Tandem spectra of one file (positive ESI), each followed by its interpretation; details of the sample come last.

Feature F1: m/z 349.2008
# top (above 70% of base peak)
74.0970 / 303.1957 [C19H27O3+ loss of CH2O2]
# high (30-70%)
71.0498 [C4H7O+] / 95.0860 [C7H11+] / 107.0858 [C8H11+] / 109.1016 [C8H13+] / 121.1012 / 215.1427 [C15H19O+] / 233.1534 [C15H21O2+] / 261.1475 / 285.1835 / 349.1997 [precursor]
# mid (10-30%)
81.0705 [C6H9+] / 119.0861 [C9H11+] / 147.1167 / 149.0957 [C10H13O+] / 159.1170 / 331.1906 [C20H27O4+ loss of H2O]
ID: C20H29O5+; most likely C20H28O5 as [M+H]+. No structure assigned. RT 326 s.

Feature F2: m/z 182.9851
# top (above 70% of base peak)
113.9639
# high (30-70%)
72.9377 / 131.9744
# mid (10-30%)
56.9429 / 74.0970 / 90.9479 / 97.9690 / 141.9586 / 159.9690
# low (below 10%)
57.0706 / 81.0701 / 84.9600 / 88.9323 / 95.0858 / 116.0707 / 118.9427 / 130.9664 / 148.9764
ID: Reads as inorganic or metal-containing ion. RT 323 s.

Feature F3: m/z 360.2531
# top (above 70% of base peak)
60.0451 [C2H6NO+] / 133.1012 / 173.1324
# high (30-70%)
109.1014 [C8H13+] / 255.2104 [C19H27+] / 301.2156
# mid (10-30%)
74.0970 [C4H12N+] / 95.0859 [C7H11+] / 107.0858 [C8H11+] / 121.1013 / 131.0859 / 134.1046 / 147.1168 / 159.1169 / 174.1359 / 199.1481 [C15H19+] / 302.2184 / 360.2552 [precursor]
ID: C22H34NO3+; most likely C22H33NO3 as [M+H]+. No structure assigned. Likely class: Prenol lipids. RT 327 s.

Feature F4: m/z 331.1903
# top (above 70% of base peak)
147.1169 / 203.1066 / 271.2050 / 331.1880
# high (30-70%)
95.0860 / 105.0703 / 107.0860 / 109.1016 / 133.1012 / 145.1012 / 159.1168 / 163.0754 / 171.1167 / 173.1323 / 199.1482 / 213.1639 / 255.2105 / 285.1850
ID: Precursor loses CH2O2 to 285.1850, C5H8O4 to 199.1482. By mass alone: 171.1167 C13H15+, 109.1016 C8H13+, 107.0860 C8H11+, 105.0703 C8H9+, 95.0860 C7H11+. Formula: undetermined. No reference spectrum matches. RT 321 s.

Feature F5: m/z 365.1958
# top (above 70% of base peak)
74.0970
# high (30-70%)
231.1378 [C15H19O2+]
# mid (10-30%)
81.0705 [C6H9+] / 95.0859 [C7H11+] / 107.0859 [C8H11+] / 121.1010 / 145.1006 / 159.1166 / 283.1705 [C19H23O2+ loss of CH6O4] / 301.1795 [C19H25O3+ loss of CH2O2 + H2O] / 319.1892 / 365.1931 [precursor]
# low (below 10%)
57.0705 [C4H9+] / 93.0703 [C7H9+] / 133.1015 / 147.1166 / 167.1060 [C10H15O2+] / 218.0885
ID: C20H29O6+; most likely C20H28O6 as [M+H]+. No structure assigned. RT 323 s.

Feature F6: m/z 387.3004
# top (above 70% of base peak)
387.3004 [precursor]
# high (30-70%)
74.0970 [C4H12N+] / 253.1951 [C19H25+] / 268.1775 / 369.2899 [C24H37N2O+ loss of H2O]
# mid (10-30%)
81.0704 [C6H9+] / 107.0859 [C8H11+] / 121.1015 / 133.1017 / 149.0963 [C10H13O+] / 226.1296 / 267.1742 / 269.1871 / 370.2929
# low (below 10%)
95.0858 [C7H11+] / 211.1473 / 261.1484 / 329.2109
ID: Ion formula probably C24H39N2O2+. RT 328 s.
Structure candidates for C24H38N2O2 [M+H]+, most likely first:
hookerianamide H, CC(C1CCC2C3CCC4C(=O)C(NC=O)=CCC4(C)C3CCC21C)N(C)C, p=21%
CN1CCN(C2CC3C4CC=C5CC(O)CCC5(C)C4CCC3(C)C2=O)CC1, p=5%
something else, p=74%

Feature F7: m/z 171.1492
# top (above 70% of base peak)
57.0342 [C3H5O+] / 72.0450 [C3H6NO+ loss of C6H13N] / 89.0714 [C3H9N2O+ loss of C6H10] / 171.1493 [precursor]
# high (30-70%)
146.0813 / 149.9402
# mid (10-30%)
55.0550 [C4H7+] / 83.0862 [C6H11+ loss of C3H8N2O] / 90.9035 / 122.0191 / 130.9668 / 131.0855 / 131.9299 / 132.0806 / 148.9775 / 150.0139
# low (below 10%)
56.0500 [C3H6N+] / 118.0652
ID: C9H19N2O+; most likely C9H18N2O as [M+H]+. No structure assigned. RT 319 s.

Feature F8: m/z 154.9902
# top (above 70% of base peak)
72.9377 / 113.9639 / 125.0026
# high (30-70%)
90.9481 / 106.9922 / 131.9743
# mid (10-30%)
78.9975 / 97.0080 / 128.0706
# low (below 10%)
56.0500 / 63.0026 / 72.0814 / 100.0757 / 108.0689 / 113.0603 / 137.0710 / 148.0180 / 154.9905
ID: Likely iron adduct ion: FeC4H7N2O+. RT 323 s.

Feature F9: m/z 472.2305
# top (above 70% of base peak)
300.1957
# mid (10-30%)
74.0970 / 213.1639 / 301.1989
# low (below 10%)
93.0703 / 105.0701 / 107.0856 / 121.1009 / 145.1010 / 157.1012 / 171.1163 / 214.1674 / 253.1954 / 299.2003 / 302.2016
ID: By mass alone: 157.1012 C12H13+. Ranked ion formulas (unconfirmed): C24H35NNaO7+ (score 0.27, explains 84%). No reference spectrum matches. RT 332 s.

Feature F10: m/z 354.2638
# top (above 70% of base peak)
74.0970 [C4H12N+] / 126.1279 [C8H16N+] / 314.2114
# high (30-70%)
140.1435 [C9H18N+] / 294.2424 [C18H32NO2+ loss of C2H4O2]
# mid (10-30%)
56.0503 [C3H6N+] / 60.0450 [C2H6NO+] / 67.0550 [C5H7+] / 73.0474 / 81.0704 [C6H9+] / 91.0581 / 100.1124 [C6H14N+] / 107.0856 [C8H11+] / 163.1118 [C11H15O+] / 168.1378 [C10H18NO+] / 198.1487 [C11H20NO2+] / 251.1790 [C19H23+] / 297.1845
ID: C20H36NO4+; most likely C20H35NO4 as [M+H]+. No structure assigned. RT 329 s.

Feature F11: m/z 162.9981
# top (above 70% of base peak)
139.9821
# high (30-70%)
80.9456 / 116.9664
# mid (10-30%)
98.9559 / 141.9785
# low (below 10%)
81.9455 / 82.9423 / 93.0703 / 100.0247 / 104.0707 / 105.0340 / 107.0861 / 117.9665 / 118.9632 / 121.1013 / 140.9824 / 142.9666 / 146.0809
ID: Reads as inorganic or metal-containing ion. RT 333 s.

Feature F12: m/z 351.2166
# top (above 70% of base peak)
74.0970
# high (30-70%)
125.0600 [C7H9O2+] / 126.1281 / 163.1117 [C11H15O+] / 198.1487 / 312.1968
# mid (10-30%)
81.0704 [C6H9+] / 95.0859 [C7H11+] / 100.1123 / 107.0857 [C8H11+] / 109.1011 [C8H13+] / 119.0854 [C9H11+] / 121.1016 / 161.1324 [C12H17+] / 217.8769 / 271.1690 [C18H23O2+ loss of C2H8O3] / 294.2439 / 305.2099
ID: C20H31O5+; most likely C20H30O5 as [M+H]+. No structure assigned. RT 331 s.
Structure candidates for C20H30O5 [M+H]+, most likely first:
CC1C2=CC(=O)OC2(O)CC2C1C(O)CC1C(C)(CO)CCCC21C, p=43%
something else, p=57%

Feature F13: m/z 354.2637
# top (above 70% of base peak)
74.0970 [C4H12N+] / 294.2422
# high (30-70%)
100.1123 [C6H14N+]
# mid (10-30%)
60.0452 [C2H6NO+] / 71.0862 [C5H11+] / 73.0474 / 81.0704 [C6H9+] / 91.0583 / 93.0703 [C7H9+] / 95.0859 [C7H11+] / 99.0809 [C6H11O+] / 107.0857 [C8H11+] / 145.1011 / 251.1785 / 276.2312 / 277.2140 / 295.2451 / 297.1851
ID: C20H36NO4+; most likely C20H35NO4 as [M+H]+. No structure assigned. RT 321 s.

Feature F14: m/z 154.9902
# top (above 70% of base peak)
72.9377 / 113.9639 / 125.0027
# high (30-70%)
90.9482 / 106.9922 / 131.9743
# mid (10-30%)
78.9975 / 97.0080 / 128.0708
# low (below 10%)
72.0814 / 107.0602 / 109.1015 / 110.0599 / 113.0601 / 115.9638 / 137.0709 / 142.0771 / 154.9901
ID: Likely iron adduct ion: FeC4H7N2O+. RT 328 s.

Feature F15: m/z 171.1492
# top (above 70% of base peak)
57.0342 [C3H5O+] / 72.0450 [C3H6NO+ loss of C6H13N] / 89.0714 [C3H9N2O+ loss of C6H10] / 171.1491 [precursor]
# high (30-70%)
131.0857 / 146.0811 / 149.9405
# mid (10-30%)
55.0550 [C4H7+] / 59.0499 [C3H7O+] / 83.0862 [C6H11+ loss of C3H8N2O] / 90.9038 / 122.0193 / 131.9299 / 132.0661 / 132.0803 / 148.9772 / 150.0140
# low (below 10%)
105.0545
ID: C9H19N2O+; most likely C9H18N2O as [M+H]+. No structure assigned. RT 330 s.

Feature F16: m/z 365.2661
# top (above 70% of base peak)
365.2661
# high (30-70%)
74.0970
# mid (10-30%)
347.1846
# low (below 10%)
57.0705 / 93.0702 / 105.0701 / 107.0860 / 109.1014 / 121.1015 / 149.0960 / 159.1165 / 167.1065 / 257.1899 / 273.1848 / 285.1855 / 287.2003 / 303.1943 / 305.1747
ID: By mass alone: 149.0960 C10H13O+, 109.1014 C8H13+, 107.0860 C8H11+, 105.0701 C8H9+, 93.0702 C7H9+, 74.0970 C4H12N+. Formula: undetermined. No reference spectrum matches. RT 326 s.

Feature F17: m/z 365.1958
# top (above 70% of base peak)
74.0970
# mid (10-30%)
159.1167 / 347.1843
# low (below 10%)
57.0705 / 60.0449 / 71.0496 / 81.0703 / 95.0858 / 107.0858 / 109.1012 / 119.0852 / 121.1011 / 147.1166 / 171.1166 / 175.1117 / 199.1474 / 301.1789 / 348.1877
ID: C20H29O6+; most likely C20H28O6 as [M+H]+. No structure assigned. Some main peaks are unassigned, so the spectrum may be mixed. RT 329 s.

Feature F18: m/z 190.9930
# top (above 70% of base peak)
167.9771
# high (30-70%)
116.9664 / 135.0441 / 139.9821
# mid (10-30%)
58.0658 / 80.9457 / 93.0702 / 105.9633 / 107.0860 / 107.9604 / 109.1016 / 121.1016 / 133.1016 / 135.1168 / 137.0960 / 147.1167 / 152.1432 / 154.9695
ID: Reads as inorganic or metal-containing ion. RT 317 s.

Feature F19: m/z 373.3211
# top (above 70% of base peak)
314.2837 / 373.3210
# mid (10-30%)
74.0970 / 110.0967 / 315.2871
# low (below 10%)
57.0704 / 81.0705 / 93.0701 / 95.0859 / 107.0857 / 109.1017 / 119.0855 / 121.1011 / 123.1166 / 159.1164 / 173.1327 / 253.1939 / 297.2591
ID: C24H41N2O+; most likely C24H40N2O as [M+H]+. No structure assigned. RT 332 s.

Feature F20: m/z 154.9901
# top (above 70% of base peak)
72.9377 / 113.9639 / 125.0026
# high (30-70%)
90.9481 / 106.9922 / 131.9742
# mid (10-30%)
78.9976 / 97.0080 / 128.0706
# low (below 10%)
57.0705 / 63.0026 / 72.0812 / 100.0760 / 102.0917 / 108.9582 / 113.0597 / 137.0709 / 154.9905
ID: Likely iron adduct ion: FeC4H7N2O+. RT 317 s.

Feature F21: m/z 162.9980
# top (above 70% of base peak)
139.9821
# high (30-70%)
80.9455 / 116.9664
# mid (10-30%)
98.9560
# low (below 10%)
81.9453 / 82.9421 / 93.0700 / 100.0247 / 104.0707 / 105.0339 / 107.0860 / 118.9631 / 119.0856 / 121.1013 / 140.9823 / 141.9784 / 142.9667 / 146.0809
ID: Reads as inorganic or metal-containing ion. RT 327 s.

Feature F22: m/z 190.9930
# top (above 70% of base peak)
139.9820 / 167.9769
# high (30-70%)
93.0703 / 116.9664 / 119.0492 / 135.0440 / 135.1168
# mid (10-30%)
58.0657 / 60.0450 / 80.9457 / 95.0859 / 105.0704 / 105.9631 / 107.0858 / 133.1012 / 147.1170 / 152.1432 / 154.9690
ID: Reads as inorganic or metal-containing ion. This scan alone may not settle the call. RT 324 s.

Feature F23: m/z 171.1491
# top (above 70% of base peak)
57.0341 [C3H5O+] / 72.0450 [C3H6NO+ loss of C6H13N] / 89.0714 [C3H9N2O+ loss of C6H10] / 171.1491 [precursor]
# high (30-70%)
146.0811 / 149.9403
# mid (10-30%)
55.0548 [C4H7+] / 83.0860 [C6H11+ loss of C3H8N2O] / 90.9037 / 100.1121 [C6H14N+ loss of C3H5NO] / 122.0191 / 130.9664 / 131.0858 / 131.9298 / 132.0654 / 132.0806 / 148.9774 / 150.0141
ID: C9H19N2O+; most likely C9H18N2O as [M+H]+. No structure assigned. RT 324 s.

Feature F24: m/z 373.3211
# top (above 70% of base peak)
314.2838 [C22H36N+ loss of C2H5NO] / 373.3210 [precursor]
# mid (10-30%)
74.0970 [C4H12N+] / 110.0968 [C7H12N+] / 253.1950 / 315.2872
# low (below 10%)
60.0450 [C2H6NO+] / 95.0859 [C7H11+] / 107.0859 [C8H11+] / 109.1013 [C8H13+] / 121.1014 / 133.1011 / 159.1169 / 173.1321 / 211.1480 / 271.2049 / 299.2009 / 315.1940
ID: C24H41N2O+; most likely C24H40N2O as [M+H]+. No structure assigned. RT 327 s.

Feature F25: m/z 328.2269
# top (above 70% of base peak)
209.1324 [C16H17+]
# high (30-70%)
74.0970 [C4H12N+] / 95.0859 [C7H11+] / 187.1120 [C13H15O+] / 251.1795 [C19H23+ loss of C2H7NO2] / 267.1734 / 269.1888 / 285.1847 [C19H25O2+ loss of C2H5N] / 328.2261 [precursor]
# mid (10-30%)
60.0451 [C2H6NO+] / 70.0658 [C4H8N+] / 81.0704 [C6H9+] / 107.0858 [C8H11+] / 109.1014 [C8H13+] / 147.0806 [C10H11O+] / 197.1326 [C15H17+] / 227.1436 [C16H19O+] / 271.2045
ID: Ion formula probably C21H30NO2+. This scan alone may not settle the call. RT 327 s.

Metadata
Source given for the study: environmental samples
Mass spectrometer: Q Exactive HF
Study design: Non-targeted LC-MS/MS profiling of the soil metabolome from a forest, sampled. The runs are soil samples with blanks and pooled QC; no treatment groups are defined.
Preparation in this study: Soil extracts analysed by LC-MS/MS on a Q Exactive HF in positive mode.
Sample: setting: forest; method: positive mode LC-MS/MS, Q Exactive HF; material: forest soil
Data set: Tuebingen Forest Soil Meta-Metabolome
